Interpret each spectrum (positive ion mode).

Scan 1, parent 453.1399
Masse 85.029, Int. 2
Masse 123.044, Int. 48 [C7H7O2+]
Masse 124.049, Int. 4
Masse 139.039, Int. 100 [C7H7O3+]
Masse 140.042, Int. 9
Masse 147.044, Int. 11 [C9H7O2+]
Masse 151.041, Int. 4
Masse 165.054, Int. 21 [C9H9O3+]
Masse 181.051, Int. 3
Masse 207.066, Int. 7 [C11H11O4+]
Masse 291.086, Int. 29 [C15H15O6+]
Masse 292.094, Int. 5
Result: [M+H]+ of C21H24O11; a weak lead is Catechin 7-O-glucopyranoside, OCC1OC(Oc2cc(O)c3c(c2)OC(c2ccc(O)c(O)c2)C(O)C3)C(O)C(O)C1O or something close to it. (p = 0.50). tR 61 s.
Chance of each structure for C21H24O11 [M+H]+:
- 0.50 Catechin 7-O-glucopyranoside, OCC1OC(Oc2cc(O)c3c(c2)OC(c2ccc(O)c(O)c2)C(O)C3)C(O)C(O)C1O
- 0.17 Catechin-5-O-glucoside, OCC1OC(Oc2cc(O)cc3c2CC(O)C(c2ccc(O)c(O)c2)O3)C(O)C(O)C1O
- 0.07 Catechin 4'-O-glucopyranoside, OCC1OC(Oc2ccc(C3Oc4cc(O)cc(O)c4CC3O)cc2O)C(O)C(O)C1O
- 0.05 Catechin 3'-glucoside, OCC1OC(Oc2cc(C3Oc4cc(O)cc(O)c4CC3O)ccc2O)C(O)C(O)C1O
- 0.21 not listed

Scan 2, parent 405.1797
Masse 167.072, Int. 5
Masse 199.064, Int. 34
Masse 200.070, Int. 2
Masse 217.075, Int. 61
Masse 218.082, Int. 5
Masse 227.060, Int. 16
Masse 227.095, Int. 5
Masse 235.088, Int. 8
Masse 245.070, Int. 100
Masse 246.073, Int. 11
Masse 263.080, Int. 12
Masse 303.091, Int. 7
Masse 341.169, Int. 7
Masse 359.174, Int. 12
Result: Losses from the precursor: CH2O2 to 359.174. Formula candidates: C16H29N4O6S+ (score 0.29, explains 91%). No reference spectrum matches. tR 59 s.

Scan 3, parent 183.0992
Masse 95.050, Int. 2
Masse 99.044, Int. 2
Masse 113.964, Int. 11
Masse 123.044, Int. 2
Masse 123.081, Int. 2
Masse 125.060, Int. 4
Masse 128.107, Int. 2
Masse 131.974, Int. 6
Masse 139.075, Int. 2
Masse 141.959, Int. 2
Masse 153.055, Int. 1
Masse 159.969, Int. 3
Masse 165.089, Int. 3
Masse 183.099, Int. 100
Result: The ion is C6H11N6O+. tR 62 s.

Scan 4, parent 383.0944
Masse 85.029, Int. 3 [C4H5O2+]
Masse 87.045, Int. 2 [C4H7O2+]
Masse 93.933, Int. 2
Masse 107.087, Int. 3 [C8H11+]
Masse 119.088, Int. 2
Masse 127.040, Int. 2
Masse 183.101, Int. 3 [C10H15O3+]
Masse 185.042, Int. 22 [C6H10NaO5+]
Masse 221.046, Int. 12 [C11H9O5+]
Masse 225.039, Int. 3 [C10H9O6+]
Masse 232.020, Int. 2
Masse 305.159, Int. 4
Masse 383.094, Int. 100 [precursor]
Result: Likely formula C15H20O10 ([M+Na]+, ion C15H20NaO10+). (p = 0.88). tR 60 s.
Chance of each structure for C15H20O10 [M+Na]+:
- 0.07 COc1cc(C(=O)O)cc(CO)c1OC1OC(CO)C(O)C(O)C1O
- 0.07 Glucosyringic acid, COc1cc(C(=O)O)cc(OC)c1OC1OC(CO)C(O)C(O)C1O
- 0.04 Benzoic acid + 1O, 2MeO, O-Hex, COc1cc(C(=O)OC2OC(CO)C(O)C(O)C2O)cc(OC)c1O
- 0.03 COc1cc(OC)c(OC2OC(CO)C(O)C(O)C2O)c(C(=O)O)c1
- 0.79 not listed

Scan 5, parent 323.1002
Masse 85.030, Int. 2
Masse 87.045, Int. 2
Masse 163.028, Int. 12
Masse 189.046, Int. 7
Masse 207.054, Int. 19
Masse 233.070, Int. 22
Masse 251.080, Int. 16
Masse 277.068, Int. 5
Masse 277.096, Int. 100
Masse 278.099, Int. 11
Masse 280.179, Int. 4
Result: Reads as metal adduct ion. (p = 0.51). tR 63 s.

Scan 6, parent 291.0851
Masse 123.044, Int. 51 [C7H7O2+]
Masse 139.039, Int. 100 [C7H7O3+]
Masse 140.044, Int. 7
Masse 147.044, Int. 21 [C9H7O2+]
Masse 151.041, Int. 3
Masse 161.061, Int. 3
Masse 165.055, Int. 16 [C9H9O3+]
Masse 177.046, Int. 6
Masse 207.066, Int. 9 [C11H11O4+ loss of C4H4O2]
Masse 249.045, Int. 2
Masse 259.115, Int. 9
Masse 265.009, Int. 11
Masse 267.887, Int. 3
Masse 291.087, Int. 15 [precursor]
Result: Likely epicatechin, Oc1cc(O)c2c(c1)OC(c1ccc(O)c(O)c1)C(O)C2 (C15H14O6, [M+H]+). (p = 0.81). tR 61 s.
Chance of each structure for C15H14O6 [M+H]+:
- 0.81 epicatechin, Oc1cc(O)c2c(c1)OC(c1ccc(O)c(O)c1)C(O)C2
- 0.19 not listed

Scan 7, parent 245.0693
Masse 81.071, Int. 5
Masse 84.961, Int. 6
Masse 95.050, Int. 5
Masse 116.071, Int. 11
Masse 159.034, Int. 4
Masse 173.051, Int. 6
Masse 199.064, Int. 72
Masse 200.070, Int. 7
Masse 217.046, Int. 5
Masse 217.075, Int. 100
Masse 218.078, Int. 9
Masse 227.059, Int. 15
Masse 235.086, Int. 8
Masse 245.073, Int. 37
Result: Reads as metal adduct ion. (p = 0.85). tR 53 s.

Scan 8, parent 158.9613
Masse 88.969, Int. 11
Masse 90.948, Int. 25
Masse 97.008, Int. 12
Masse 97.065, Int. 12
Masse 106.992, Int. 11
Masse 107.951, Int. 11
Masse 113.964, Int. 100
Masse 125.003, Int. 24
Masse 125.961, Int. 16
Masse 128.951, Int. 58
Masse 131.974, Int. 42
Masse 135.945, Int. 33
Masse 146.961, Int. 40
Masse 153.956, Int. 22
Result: Reads as inorganic or metal-containing ion. (p = 0.80). tR 54 s.

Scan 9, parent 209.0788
Masse 87.045, Int. 15 [C4H7O2+]
Masse 99.044, Int. 10 [C5H7O2+]
Masse 103.040, Int. 12
Masse 105.034, Int. 14 [C7H5O+]
Masse 109.065, Int. 11 [C7H9O+]
Masse 118.046, Int. 14
Masse 123.081, Int. 10
Masse 149.060, Int. 38 [C9H9O2+ loss of H5NaO2]
Masse 151.077, Int. 11
Masse 167.070, Int. 100 [C9H11O3+ loss of H3NaO]
Masse 187.030, Int. 13
Masse 193.013, Int. 17
Masse 205.041, Int. 10
Masse 209.078, Int. 57 [precursor]
Result: Ion formula probably C9H14NaO4+. This scan alone may not settle the call. (p = 0.72). tR 54 s.

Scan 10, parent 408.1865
Masse 167.070, Int. 100 [C9H11O3+]
Masse 168.073, Int. 11
Masse 181.087, Int. 2
Masse 193.088, Int. 6
Masse 211.096, Int. 19 [C11H15O4+]
Masse 229.107, Int. 10 [C11H17O5+]
Result: [M+NH4]+ of C17H26O10; a weak lead is COc1cc(CC(O)CO)cc(OC)c1OC1OC(CO)C(O)C(O)C1O or something close to it. (p = 0.53). tR 55 s.
Chance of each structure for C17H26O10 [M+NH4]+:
- 0.53 COc1cc(CC(O)CO)cc(OC)c1OC1OC(CO)C(O)C(O)C1O
- 0.10 Todatriol glucoside, COc1cc(CC(O)COC2OC(CO)C(O)C(O)C2O)cc(O)c1OC
- 0.06 COc1cc(CC(O)COC2OC(CO)C(O)C(O)C2O)cc(OC)c1O
- 0.31 not listed

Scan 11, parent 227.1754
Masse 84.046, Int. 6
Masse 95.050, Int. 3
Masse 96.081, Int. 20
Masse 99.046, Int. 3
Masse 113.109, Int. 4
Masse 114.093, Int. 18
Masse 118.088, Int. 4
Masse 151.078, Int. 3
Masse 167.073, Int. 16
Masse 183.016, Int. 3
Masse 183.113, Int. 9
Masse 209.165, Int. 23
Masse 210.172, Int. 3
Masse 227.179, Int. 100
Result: Possibly a dimer of the ion at 114.093. Losses from the precursor: H2O to 209.165. By mass alone: 96.081 C6H10N+, 95.050 C6H7O+. No confident formula. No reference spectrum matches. tR 58 s.

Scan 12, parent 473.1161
Masse 125.098, Int. 12
Masse 143.108, Int. 18
Masse 199.064, Int. 29
Masse 217.074, Int. 51 [C13H10N2Na+]
Masse 249.047, Int. 29
Masse 267.057, Int. 58
Masse 285.067, Int. 22
Masse 297.037, Int. 14
Masse 373.135, Int. 34
Masse 391.146, Int. 40
Masse 392.155, Int. 11
Masse 409.160, Int. 11
Masse 455.111, Int. 7
Masse 473.119, Int. 100 [precursor]
Result: Ion formula probably C20H22N2NaO10+. This ion alone may not settle the call. (p = 0.69). tR 58 s.

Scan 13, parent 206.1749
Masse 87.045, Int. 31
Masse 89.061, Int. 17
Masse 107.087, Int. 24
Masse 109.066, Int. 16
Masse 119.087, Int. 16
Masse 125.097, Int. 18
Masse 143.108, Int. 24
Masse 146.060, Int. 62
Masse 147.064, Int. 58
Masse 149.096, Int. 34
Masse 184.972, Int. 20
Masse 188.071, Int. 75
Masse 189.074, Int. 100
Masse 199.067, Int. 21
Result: Ion formula probably C10H24NO3+. Some main peaks are unassigned, so the spectrum may be mixed. tR 60 s.

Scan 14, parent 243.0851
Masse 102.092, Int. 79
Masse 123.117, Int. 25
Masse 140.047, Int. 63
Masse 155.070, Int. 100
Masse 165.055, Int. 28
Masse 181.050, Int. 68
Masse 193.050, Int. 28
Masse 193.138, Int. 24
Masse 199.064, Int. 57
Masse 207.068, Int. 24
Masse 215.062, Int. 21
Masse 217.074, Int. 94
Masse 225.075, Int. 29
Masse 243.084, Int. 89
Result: Losses from the precursor: H2O to 225.075. No confident formula. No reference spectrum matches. tR 65 s.

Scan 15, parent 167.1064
Masse 81.070, Int. 25 [C6H9+ loss of C4H6O2]
Masse 84.960, Int. 100
Masse 95.086, Int. 22 [C7H11+ loss of C3H4O2]
Masse 102.971, Int. 22
Masse 107.086, Int. 29 [C8H11+ loss of C2H4O2]
Masse 109.065, Int. 60 [C7H9O+ loss of C3H6O]
Masse 111.044, Int. 22 [C6H7O2+ loss of C4H8]
Masse 116.966, Int. 27
Masse 123.081, Int. 42
Masse 125.060, Int. 42 [C7H9O2+ loss of C3H6]
Masse 139.982, Int. 22
Masse 141.054, Int. 30
Masse 149.060, Int. 34
Masse 151.075, Int. 20 [C9H11O2+ loss of CH4]
Result: Likely formula C10H14O2 ([M+H]+, ion C10H15O2+). (p = 0.91). tR 66 s.

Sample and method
Listed for the study as a whole: Homo sapiens, environmental samples
Acquired on: Orbitrap (Q-Exactive)
Study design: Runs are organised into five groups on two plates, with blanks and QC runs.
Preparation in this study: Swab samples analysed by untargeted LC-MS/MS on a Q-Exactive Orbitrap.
Sample: material: swab
MassIVE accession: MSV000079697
